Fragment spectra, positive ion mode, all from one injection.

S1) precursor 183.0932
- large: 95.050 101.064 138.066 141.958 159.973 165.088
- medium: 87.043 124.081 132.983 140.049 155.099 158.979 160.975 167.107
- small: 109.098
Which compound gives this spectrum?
Neutral losses: CO to 155.099. No formula scored well. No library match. Retention time: 1.4 min.

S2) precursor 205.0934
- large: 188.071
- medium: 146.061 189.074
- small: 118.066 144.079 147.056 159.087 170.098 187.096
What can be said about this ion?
Likely Tryptophan, NC(Cc1c[nH]c2ccccc12)C(=O)O (C11H12N2O2, [M+H]+). Likely class: Indoles and derivatives. (p = 0.82). Retention time: 1.7 min.
Candidates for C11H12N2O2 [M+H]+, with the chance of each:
82% Tryptophan, NC(Cc1c[nH]c2ccccc12)C(=O)O
18% not listed
Peaks:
188.071: C11H10NO2+ loss of NH3
146.061: C9H8NO+ loss of C2H5NO

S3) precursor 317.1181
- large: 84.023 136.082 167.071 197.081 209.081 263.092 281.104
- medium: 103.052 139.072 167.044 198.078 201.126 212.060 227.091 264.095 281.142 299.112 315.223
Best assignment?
Neutral losses: H2O to 299.112, 3 H2O to 263.092. No formula scored well. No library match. Retention time: 2.3 min.

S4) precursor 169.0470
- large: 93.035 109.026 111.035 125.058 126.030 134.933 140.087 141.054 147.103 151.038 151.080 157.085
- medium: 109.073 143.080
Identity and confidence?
Neutral losses: H2O to 151.038, CO to 141.054, CO2 to 125.058. No formula scored well. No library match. Retention time: 2.3 min.

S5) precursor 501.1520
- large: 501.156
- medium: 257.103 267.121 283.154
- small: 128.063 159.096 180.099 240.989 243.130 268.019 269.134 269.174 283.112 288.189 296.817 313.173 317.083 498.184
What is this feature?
[M+Na]+ of C20H30O13; probably Kelampayoside A, COc1cc(OC2OC(COC3OCC(O)(CO)C3O)C(O)C(O)C2O)cc(OC)c1OC or a near isomer. Likely class: Organooxygen compounds. This ion alone may not settle the call. (p = 0.80). Retention time: 2.4 min.
Peaks:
501.156: C20H30NaO13+ precursor
317.083: C11H18NaO9+ loss of C9H12O4
269.134: C12H22NaO5+
257.103: C12H17O6+

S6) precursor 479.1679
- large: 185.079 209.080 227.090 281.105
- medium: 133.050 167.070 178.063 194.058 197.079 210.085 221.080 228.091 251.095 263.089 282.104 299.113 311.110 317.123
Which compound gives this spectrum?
[M+H]+ of C20H30O13; probably Kelampayoside A, COc1cc(OC2OC(COC3OCC(O)(CO)C3O)C(O)C(O)C2O)cc(OC)c1OC or a near isomer. Likely class: Organooxygen compounds. (p = 0.89). Retention time: 2.5 min.
Candidates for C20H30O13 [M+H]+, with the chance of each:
24% Kelampayoside A, COc1cc(OC2OC(COC3OCC(O)(CO)C3O)C(O)C(O)C2O)cc(OC)c1OC
3% COc1cc(OC2OC(COC3OCC(O)C(O)C3O)C(O)C(O)C2O)cc(OC)c1OC
73% not listed
Peaks:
317.123: C14H21O8+ loss of C6H10O5
311.110: C15H19O7+ loss of C5H12O6
299.113: C14H19O7+ loss of C6H12O6
281.105: C14H17O6+ loss of C6H14O7
227.090: C11H15O5+
221.080: C12H13O4+
209.080: C11H13O4+
197.079: C10H13O4+
185.079: C9H13O4+
167.070: C9H11O3+
133.050: C5H9O4+

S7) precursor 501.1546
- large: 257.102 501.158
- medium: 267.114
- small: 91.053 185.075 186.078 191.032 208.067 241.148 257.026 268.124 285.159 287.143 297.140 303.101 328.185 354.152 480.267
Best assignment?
[M+Na]+ of C20H30O13; probably Kelampayoside A, COc1cc(OC2OC(COC3OCC(O)(CO)C3O)C(O)C(O)C2O)cc(OC)c1OC or a near isomer. Likely class: Organooxygen compounds. This ion alone may not settle the call. (p = 0.83). Retention time: 2.5 min.
Peaks:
501.158: C20H30NaO13+ precursor
191.032: C8H8NaO4+

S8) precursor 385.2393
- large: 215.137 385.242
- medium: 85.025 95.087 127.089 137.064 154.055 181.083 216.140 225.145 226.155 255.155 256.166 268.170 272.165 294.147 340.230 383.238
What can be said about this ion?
C18H33N4O5+; most likely C18H32N4O5 as [M+H]+. No structure assigned. A better scan would help confirm this. (p = 0.84). Retention time: 2.5 min.
Candidates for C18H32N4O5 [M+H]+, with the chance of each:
6% CCC(C)C(N)C(=O)NCC(=O)N1CCCC1C(=O)NC(C(=O)O)C(C)C (in silico)
5% CC(C)CC(N)C(=O)NCC(=O)N1CCCC1C(=O)NC(C(=O)O)C(C)C (in silico)
89% not listed
Peaks:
385.242: C18H33N4O5+ precursor
272.165: C17H22NO2+ loss of CH11N3O3
256.166: C12H22N3O3+ loss of C6H11NO2
226.155: C11H20N3O2+ loss of C7H13NO3
225.145: C8H21N2O5+ loss of C10H12N2
215.137: C10H19N2O3+ loss of C8H14N2O2
181.083: C5H13N2O5+
95.087: C7H11+

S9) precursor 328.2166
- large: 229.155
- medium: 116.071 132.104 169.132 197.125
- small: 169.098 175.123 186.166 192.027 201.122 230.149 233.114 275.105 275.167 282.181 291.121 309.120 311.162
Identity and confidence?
Fragments with one fitting formula: 132.104 C6H14NO2+, 116.071 C5H10NO2+. No formula scored well. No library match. Retention time: 2.5 min.

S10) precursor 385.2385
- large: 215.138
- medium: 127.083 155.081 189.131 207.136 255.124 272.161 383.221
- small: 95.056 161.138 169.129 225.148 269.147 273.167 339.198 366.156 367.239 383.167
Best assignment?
C18H33N4O5+; most likely C18H32N4O5 as [M+H]+. No structure assigned. A better scan would help confirm this. (p = 0.73). Retention time: 2.5 min.
Peaks:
367.239: C18H31N4O4+ loss of H2O
272.161: C12H22N3O4+ loss of C6H11NO
255.124: C13H19O5+ loss of C5H14N4
225.148: C13H21O3+ loss of C5H12N4O2
215.138: C10H19N2O3+ loss of C8H14N2O2
207.136: C8H19N2O4+ loss of C10H14N2O
155.081: C7H11N2O2+

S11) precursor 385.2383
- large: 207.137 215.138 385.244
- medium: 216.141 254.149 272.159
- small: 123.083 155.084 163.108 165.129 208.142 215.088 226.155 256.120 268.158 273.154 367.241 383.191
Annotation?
Tentative composition C18H33N4O5+. (p = 0.63). Retention time: 2.6 min.
Peaks:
385.244: C18H33N4O5+ precursor
273.154: C11H21N4O4+ loss of C7H12O
272.159: C12H22N3O4+ loss of C6H11NO
254.149: C12H20N3O3+ loss of C6H13NO2
215.138: C10H19N2O3+ loss of C8H14N2O2
165.129: C11H17O+
163.108: C6H15N2O3+

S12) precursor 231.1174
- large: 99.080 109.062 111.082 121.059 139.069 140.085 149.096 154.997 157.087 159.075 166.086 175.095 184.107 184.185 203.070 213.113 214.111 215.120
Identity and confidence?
Fragments with one fitting formula: 111.082 C7H11O+. No formula scored well. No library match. Retention time: 2.7 min.

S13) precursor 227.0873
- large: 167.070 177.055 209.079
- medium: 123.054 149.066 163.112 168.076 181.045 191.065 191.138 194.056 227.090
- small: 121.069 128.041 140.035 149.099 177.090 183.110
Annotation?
Neutral losses: H2O to 209.079, C2H4O2 to 167.070. No formula scored well. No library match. Retention time: 2.7 min.

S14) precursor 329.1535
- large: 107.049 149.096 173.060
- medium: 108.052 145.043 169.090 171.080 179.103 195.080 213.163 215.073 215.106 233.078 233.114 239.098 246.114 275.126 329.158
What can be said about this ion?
Neutral losses: 3 H2O to 275.126. No formula scored well. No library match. Retention time: 2.7 min.

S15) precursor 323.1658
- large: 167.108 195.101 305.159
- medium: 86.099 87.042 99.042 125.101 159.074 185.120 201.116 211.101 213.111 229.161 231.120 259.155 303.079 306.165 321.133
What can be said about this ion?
Neutral losses: H2O to 305.159, CH2O2 + H2O to 259.155. No formula scored well. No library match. Retention time: 2.8 min.

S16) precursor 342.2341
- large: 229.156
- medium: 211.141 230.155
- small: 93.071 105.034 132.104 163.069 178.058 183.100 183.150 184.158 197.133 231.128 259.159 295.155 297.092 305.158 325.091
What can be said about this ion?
[M+H]+ of C17H31N3O4; a weak lead is diprotin A, CCC(C)C(N)C(=O)N1CCCC1C(=O)NC(C(=O)O)C(C)CC or something close to it. (p = 0.56). Retention time: 2.8 min.
Candidates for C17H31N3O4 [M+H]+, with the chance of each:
37% diprotin A, CCC(C)C(N)C(=O)N1CCCC1C(=O)NC(C(=O)O)C(C)CC
63% not listed
Peaks:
230.155: C15H20NO+ loss of C2H12N2O3
229.156: C11H21N2O3+ loss of C6H11NO
183.150: C10H19N2O+ loss of C7H13NO3
132.104: C6H14NO2+

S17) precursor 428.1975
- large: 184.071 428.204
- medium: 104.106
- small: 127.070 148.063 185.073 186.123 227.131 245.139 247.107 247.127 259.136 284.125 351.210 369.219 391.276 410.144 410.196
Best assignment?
Fragments with one fitting formula: 104.106 C5H14NO+. Often a marker: 104.106 (choline); isomers are possible. Tentative formulas, best first: C23H30N3O3S+, score 0.22. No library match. Retention time: 2.8 min.

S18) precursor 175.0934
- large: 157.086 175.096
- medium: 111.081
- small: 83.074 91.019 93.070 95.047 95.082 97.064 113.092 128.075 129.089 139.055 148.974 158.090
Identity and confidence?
Tentative composition C8H15O4+. This ion alone may not settle the call. (p = 0.67). Retention time: 2.8 min.
Peaks:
175.096: C8H15O4+ precursor
157.086: C8H13O3+ loss of H2O
111.081: C7H11O+ loss of CH2O2 + H2O
97.064: C6H9O+ loss of C2H6O3
93.070: C7H9+ loss of CH6O4

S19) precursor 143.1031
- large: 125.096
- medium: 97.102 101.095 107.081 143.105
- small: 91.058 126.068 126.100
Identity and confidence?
Neutral losses: C2H2O to 101.095. No formula scored well. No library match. Retention time: 2.9 min.

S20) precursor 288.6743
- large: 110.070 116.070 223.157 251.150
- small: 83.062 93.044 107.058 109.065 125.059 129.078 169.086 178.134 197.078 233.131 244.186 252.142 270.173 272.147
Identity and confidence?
Fragments with one fitting formula: 83.062 C4H7N2+. No formula scored well. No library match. Retention time: 2.9 min.

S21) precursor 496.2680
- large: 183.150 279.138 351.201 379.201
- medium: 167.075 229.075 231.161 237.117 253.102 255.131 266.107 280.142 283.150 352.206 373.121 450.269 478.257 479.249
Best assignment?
Neutral losses: NH3 to 479.249, CH2O2 to 450.269. No formula scored well. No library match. Retention time: 3.0 min.

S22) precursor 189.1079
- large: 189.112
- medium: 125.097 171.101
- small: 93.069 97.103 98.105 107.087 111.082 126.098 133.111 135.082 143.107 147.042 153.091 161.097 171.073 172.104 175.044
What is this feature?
Fragments with one fitting formula: 97.103 C7H13+. No formula scored well. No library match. Retention time: 3.2 min.

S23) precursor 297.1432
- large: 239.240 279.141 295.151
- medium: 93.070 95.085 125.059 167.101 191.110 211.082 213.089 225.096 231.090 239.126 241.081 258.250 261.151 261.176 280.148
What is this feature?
Tentative composition C19H21O3+. A better scan would help confirm this. Some main peaks are unassigned, so the spectrum may be mixed. Retention time: 3.6 min.

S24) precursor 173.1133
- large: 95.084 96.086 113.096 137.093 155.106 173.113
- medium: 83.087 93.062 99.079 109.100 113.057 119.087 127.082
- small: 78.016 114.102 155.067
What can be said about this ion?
Neutral losses: 2 H2O to 137.093. Fragments with one fitting formula: 83.087 C6H11+. No formula scored well. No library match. Retention time: 3.7 min.

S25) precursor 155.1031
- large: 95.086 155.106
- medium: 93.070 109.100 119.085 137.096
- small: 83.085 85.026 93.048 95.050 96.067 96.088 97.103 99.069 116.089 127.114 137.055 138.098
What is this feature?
Neutral losses: CH2O2 to 109.100. Fragments with one fitting formula: 83.085 C6H11+. Tentative formulas, best first: C7H16NaO2+, score 0.16. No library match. Retention time: 3.7 min.

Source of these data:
Source: Mus musculus
Instrument: maXis
Preparation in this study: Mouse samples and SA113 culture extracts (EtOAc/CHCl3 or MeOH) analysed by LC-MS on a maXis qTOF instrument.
Run details: group: G2
Dataset: Staphylococcus aureus SA113 - Mice atopic dermatitis experiments
